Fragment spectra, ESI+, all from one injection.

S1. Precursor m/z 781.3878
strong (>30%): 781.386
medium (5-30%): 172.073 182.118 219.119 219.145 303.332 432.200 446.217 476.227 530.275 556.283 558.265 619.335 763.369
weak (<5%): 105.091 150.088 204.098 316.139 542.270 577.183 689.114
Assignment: Mass differences fit C6H10O5 to 619.335. Small ions: 105.091 C5H13O2+. No confident formula. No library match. RT = 272 s

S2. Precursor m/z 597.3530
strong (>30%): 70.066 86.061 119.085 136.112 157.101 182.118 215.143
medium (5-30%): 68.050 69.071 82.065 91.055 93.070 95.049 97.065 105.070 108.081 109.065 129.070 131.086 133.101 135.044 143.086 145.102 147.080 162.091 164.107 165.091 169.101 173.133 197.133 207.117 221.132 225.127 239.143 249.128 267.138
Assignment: Tentative composition C34H49N2O7+. RT = 275 s.
Peak formulas, by exact mass: m/z 68.050 C4H6N+ | m/z 69.071 C5H9+ | m/z 70.066 C4H8N+ | m/z 82.065 C5H8N+ | m/z 86.061 C4H8NO+ | m/z 91.055 C7H7+ | m/z 93.070 C7H9+ | m/z 95.049 C6H7O+ | m/z 97.065 C6H9O+ | m/z 105.070 C8H9+ | m/z 108.081 C7H10N+ | m/z 109.065 C7H9O+ | m/z 119.085 C9H11+ | m/z 129.070 C10H9+ | m/z 131.086 C10H11+ | m/z 133.101 C10H13+ | m/z 135.044 C8H7O2+ | m/z 136.112 C9H14N+ | m/z 143.086 C11H11+ | m/z 145.102 C11H13+ | m/z 147.080 C10H11O+ | m/z 157.101 C12H13+ | m/z 162.091 C10H12NO+ | m/z 164.107 C10H14NO+ | m/z 165.091 C10H13O2+ | m/z 169.101 C13H13+ | m/z 173.133 C13H17+ | m/z 182.118 C10H16NO2+ | m/z 197.133 C15H17+ | m/z 207.117 C16H15+ | m/z 215.143 C15H19O+ | m/z 225.127 C16H17O+ | m/z 239.143 C17H19O+ | m/z 249.128 C18H17O+ | m/z 267.138 C18H19O2+

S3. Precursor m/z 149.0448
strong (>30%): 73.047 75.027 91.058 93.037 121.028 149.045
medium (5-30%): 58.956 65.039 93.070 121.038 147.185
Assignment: No confident formula. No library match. RT = 277 s

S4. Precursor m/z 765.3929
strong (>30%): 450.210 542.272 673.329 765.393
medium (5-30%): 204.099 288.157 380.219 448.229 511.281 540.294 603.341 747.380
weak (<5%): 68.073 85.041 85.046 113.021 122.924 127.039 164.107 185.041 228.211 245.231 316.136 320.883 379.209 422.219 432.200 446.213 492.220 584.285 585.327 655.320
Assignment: [M+Na]+ of C40H58N2O11; a weak lead is CC(C=CC=CC=CCNC(=O)C(CC(C)C)OC1OC(CO)C(O)C(O)C1O)=CC=CC=C(C)C(O)CC(=O)NC(C)=CC=CC=CC(C)C(=O)O or something close to it. Likely class: Fatty Acyls. RT = 282 s.
Possible structures for C40H58N2O11 [M+Na]+ (probability): CC(C=CC=CC=CCNC(=O)C(CC(C)C)OC1OC(CO)C(O)C(O)C1O)=CC=CC=C(C)C(O)CC(=O)NC(C)=CC=CC=CC(C)C(=O)O 54% | not listed 46%
Peak formulas, by exact mass: m/z 204.099 C10H15NNaO2+ | m/z 288.157 C15H23NNaO3+ | m/z 380.219 C22H31NNaO3+ | m/z 432.200 C21H31NNaO7+ | m/z 450.210 C21H33NNaO8+ | m/z 492.220 C23H35NNaO9+ | m/z 540.294 C29H43NNaO7+ | m/z 542.272 C28H41NNaO8+ | m/z 603.341 C34H48N2NaO6+ | m/z 765.393 C40H58N2NaO11+ precursor

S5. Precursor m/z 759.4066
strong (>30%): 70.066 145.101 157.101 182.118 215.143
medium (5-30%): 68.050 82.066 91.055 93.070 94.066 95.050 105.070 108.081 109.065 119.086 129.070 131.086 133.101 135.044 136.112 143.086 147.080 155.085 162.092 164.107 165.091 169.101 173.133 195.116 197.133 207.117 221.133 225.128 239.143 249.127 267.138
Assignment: Small ions: 173.133 C13H17+, 169.101 C13H13+, 164.107 C10H14NO+, 157.101 C12H13+, 155.085 C12H11+, 145.101 C11H13+, 143.086 C11H11+, 136.112 C9H14N+, 133.101 C10H13+, 131.086 C10H11+, 129.070 C10H9+, 119.086 C9H11+, 109.065 C7H9O+, 108.081 C7H10N+, 105.070 C8H9+, 95.050 C6H7O+, 94.066 C6H8N+, 93.070 C7H9+, 91.055 C7H7+, 82.066 C5H8N+, 70.066 C4H8N+, 68.050 C4H6N+. Commonly read as 70.066 (proline immonium), though other structures fit. Tentative formulas, best first: C40H59N2O12+ (100% of fragment height). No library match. RT = 270 s

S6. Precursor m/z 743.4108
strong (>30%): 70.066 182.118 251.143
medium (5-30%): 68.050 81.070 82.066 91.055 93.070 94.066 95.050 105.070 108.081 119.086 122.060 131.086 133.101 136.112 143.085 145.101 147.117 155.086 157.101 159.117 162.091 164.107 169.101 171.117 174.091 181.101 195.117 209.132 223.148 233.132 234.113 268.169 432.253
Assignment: Tentative composition C40H59N2O11+. RT = 275 s.
Peak formulas, by exact mass: m/z 68.050 C4H6N+ | m/z 70.066 C4H8N+ | m/z 81.070 C6H9+ | m/z 82.066 C5H8N+ | m/z 91.055 C7H7+ | m/z 93.070 C7H9+ | m/z 94.066 C6H8N+ | m/z 95.050 C6H7O+ | m/z 105.070 C8H9+ | m/z 108.081 C7H10N+ | m/z 119.086 C9H11+ | m/z 122.060 C7H8NO+ | m/z 131.086 C10H11+ | m/z 133.101 C10H13+ | m/z 136.112 C9H14N+ | m/z 143.085 C11H11+ | m/z 145.101 C11H13+ | m/z 147.117 C11H15+ | m/z 155.086 C12H11+ | m/z 157.101 C12H13+ | m/z 159.117 C12H15+ | m/z 162.091 C10H12NO+ | m/z 164.107 C10H14NO+ | m/z 169.101 C13H13+ | m/z 171.117 C13H15+ | m/z 174.091 C11H12NO+ | m/z 181.101 C14H13+ | m/z 182.118 C10H16NO2+ | m/z 195.117 C15H15+ | m/z 209.132 C16H17+ | m/z 223.148 C17H19+ | m/z 233.132 C18H17+ | m/z 234.113 C13H16NO3+ | m/z 251.143 C18H19O+ | m/z 432.253 C28H34NO3+

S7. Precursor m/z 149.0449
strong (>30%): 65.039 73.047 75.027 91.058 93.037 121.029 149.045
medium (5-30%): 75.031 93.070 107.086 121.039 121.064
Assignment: No confident formula. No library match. RT = 271 s

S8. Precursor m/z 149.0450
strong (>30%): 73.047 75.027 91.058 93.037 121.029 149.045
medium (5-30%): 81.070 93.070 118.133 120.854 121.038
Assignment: No confident formula. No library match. RT = 265 s

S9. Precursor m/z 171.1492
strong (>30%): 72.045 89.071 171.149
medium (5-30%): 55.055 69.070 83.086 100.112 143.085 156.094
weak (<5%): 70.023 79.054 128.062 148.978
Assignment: Likely formula C9H18N2O ([M+H]+, ion C9H19N2O+). RT = 266 s.
Possible structures for C9H18N2O [M+H]+ (probability): 3-Cyclohexyl-1,1-dimethylurea, CN(C)C(=O)NC1CCCCC1 28% | not listed 72%
Peak formulas, by exact mass: m/z 55.055 C4H7+ | m/z 69.070 C5H9+ | m/z 72.045 C3H6NO+ | m/z 83.086 C6H11+ | m/z 89.071 C3H9N2O+ | m/z 100.112 C6H14N+ | m/z 171.149 C9H19N2O+ precursor

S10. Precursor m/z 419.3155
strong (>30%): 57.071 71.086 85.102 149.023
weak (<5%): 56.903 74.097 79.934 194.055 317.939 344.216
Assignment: Likely formula C26H42O4 ([M+H]+, ion C26H43O4+). RT = 270 s.
Possible structures for C26H42O4 [M+H]+ (probability): Diisononyl phthalate, CC(C)CCCCCCOC(=O)c1ccccc1C(=O)OCCCCCCC(C)C 30% | Bis(3,5,5-trimethylhexyl) phthalate, CC(CCOC(=O)c1ccccc1C(=O)OCCC(C)CC(C)(C)C)CC(C)(C)C 5% | bis(2,4-dimethylheptyl) benzene-1,2-dicarboxylate, CCCC(C)CC(C)COC(=O)c1ccccc1C(=O)OCC(C)CC(C)CCC 3% | not listed 62%
Peak formulas, by exact mass: m/z 57.071 C4H9+ | m/z 71.086 C5H11+ | m/z 85.102 C6H13+ | m/z 149.023 C8H5O3+

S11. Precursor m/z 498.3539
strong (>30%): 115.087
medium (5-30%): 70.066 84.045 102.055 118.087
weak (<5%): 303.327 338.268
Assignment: Likely formula C26H47N3O6 ([M+H]+, ion C26H48N3O6+). RT = 272 s.
Peak formulas, by exact mass: m/z 70.066 C4H8N+ | m/z 84.045 C4H6NO+ | m/z 102.055 C4H8NO2+ | m/z 115.087 C5H11N2O+ | m/z 118.087 C5H12NO2+

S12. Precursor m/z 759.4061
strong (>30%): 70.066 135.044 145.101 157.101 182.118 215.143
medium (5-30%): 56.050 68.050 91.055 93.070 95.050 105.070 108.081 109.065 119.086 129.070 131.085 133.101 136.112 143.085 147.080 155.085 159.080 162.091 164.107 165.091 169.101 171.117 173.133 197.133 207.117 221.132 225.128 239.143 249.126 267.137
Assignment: Small ions: 173.133 C13H17+, 171.117 C13H15+, 169.101 C13H13+, 157.101 C12H13+, 155.085 C12H11+, 145.101 C11H13+, 143.085 C11H11+, 136.112 C9H14N+, 133.101 C10H13+, 131.085 C10H11+, 129.070 C10H9+, 119.086 C9H11+, 109.065 C7H9O+, 108.081 C7H10N+, 105.070 C8H9+, 95.050 C6H7O+, 93.070 C7H9+, 91.055 C7H7+, 70.066 C4H8N+, 56.050 C3H6N+. Commonly read as 70.066 (proline immonium), though other structures fit. Tentative formulas, best first: C40H59N2O12+ (92% of fragment height). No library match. RT = 275 s

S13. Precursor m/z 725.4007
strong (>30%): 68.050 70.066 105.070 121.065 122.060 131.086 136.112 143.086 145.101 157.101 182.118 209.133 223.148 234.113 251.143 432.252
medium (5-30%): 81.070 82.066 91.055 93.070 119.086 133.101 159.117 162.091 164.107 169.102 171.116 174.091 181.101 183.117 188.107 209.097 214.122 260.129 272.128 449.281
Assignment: Tentative composition C40H57N2O10+. RT = 271 s.
Peak formulas, by exact mass: m/z 68.050 C4H6N+ | m/z 70.066 C4H8N+ | m/z 81.070 C6H9+ | m/z 82.066 C5H8N+ | m/z 91.055 C7H7+ | m/z 93.070 C7H9+ | m/z 105.070 C8H9+ | m/z 119.086 C9H11+ | m/z 121.065 C8H9O+ | m/z 122.060 C7H8NO+ | m/z 131.086 C10H11+ | m/z 133.101 C10H13+ | m/z 136.112 C9H14N+ | m/z 143.086 C11H11+ | m/z 145.101 C11H13+ | m/z 157.101 C12H13+ | m/z 159.117 C12H15+ | m/z 162.091 C10H12NO+ | m/z 164.107 C10H14NO+ | m/z 169.102 C13H13+ | m/z 171.116 C13H15+ | m/z 174.091 C11H12NO+ | m/z 181.101 C14H13+ | m/z 182.118 C10H16NO2+ | m/z 183.117 C14H15+ | m/z 188.107 C12H14NO+ | m/z 209.097 C15H13O+ | m/z 209.133 C16H17+ | m/z 214.122 C14H16NO+ | m/z 223.148 C17H19+ | m/z 234.113 C13H16NO3+ | m/z 251.143 C18H19O+ | m/z 260.129 C15H18NO3+ | m/z 272.128 C16H18NO3+ | m/z 432.252 C25H36O6+• | m/z 449.281 C28H37N2O3+

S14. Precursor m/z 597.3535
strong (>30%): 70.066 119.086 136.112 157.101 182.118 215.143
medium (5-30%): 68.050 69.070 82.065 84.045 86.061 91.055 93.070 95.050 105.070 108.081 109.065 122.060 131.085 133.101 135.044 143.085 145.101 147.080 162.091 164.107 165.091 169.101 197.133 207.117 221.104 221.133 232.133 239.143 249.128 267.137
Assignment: Tentative composition C34H49N2O7+. RT = 265 s.
Peak formulas, by exact mass: m/z 68.050 C4H6N+ | m/z 69.070 C5H9+ | m/z 70.066 C4H8N+ | m/z 82.065 C5H8N+ | m/z 84.045 C4H6NO+ | m/z 86.061 C4H8NO+ | m/z 91.055 C7H7+ | m/z 93.070 C7H9+ | m/z 95.050 C6H7O+ | m/z 105.070 C8H9+ | m/z 108.081 C7H10N+ | m/z 109.065 C7H9O+ | m/z 119.086 C9H11+ | m/z 122.060 C7H8NO+ | m/z 131.085 C10H11+ | m/z 133.101 C10H13+ | m/z 135.044 C8H7O2+ | m/z 136.112 C9H14N+ | m/z 143.085 C11H11+ | m/z 145.101 C11H13+ | m/z 147.080 C10H11O+ | m/z 157.101 C12H13+ | m/z 162.091 C10H12NO+ | m/z 164.107 C10H14NO+ | m/z 165.091 C10H13O2+ | m/z 169.101 C13H13+ | m/z 182.118 C10H16NO2+ | m/z 197.133 C15H17+ | m/z 207.117 C16H15+ | m/z 215.143 C15H19O+ | m/z 221.133 C17H17+ | m/z 232.133 C14H18NO2+ | m/z 239.143 C17H19O+ | m/z 249.128 C18H17O+

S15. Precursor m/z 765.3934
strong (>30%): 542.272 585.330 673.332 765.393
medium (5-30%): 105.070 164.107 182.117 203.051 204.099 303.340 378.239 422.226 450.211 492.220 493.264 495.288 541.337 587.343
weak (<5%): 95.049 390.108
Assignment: Tentative composition C40H58N2NaO11+. RT = 271 s.
Peak formulas, by exact mass: m/z 95.049 C6H7O+ | m/z 105.070 C8H9+ | m/z 164.107 C10H14NO+ | m/z 182.117 C10H16NO2+ | m/z 203.051 C3H11N2O8+ | m/z 450.211 C21H33NNaO8+ | m/z 492.220 C23H35NNaO9+ | m/z 542.272 C28H41NNaO8+ | m/z 585.330 C34H46N2NaO5+ | m/z 765.393 C40H58N2NaO11+ precursor

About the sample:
Listed for the study as a whole: Botrytis cinerea, Bacillus subtilis
Acquired on: Q Exactive HF
Sample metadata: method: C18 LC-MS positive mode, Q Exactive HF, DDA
Dataset: Botrytis-Bacillus - Interaction
Tags: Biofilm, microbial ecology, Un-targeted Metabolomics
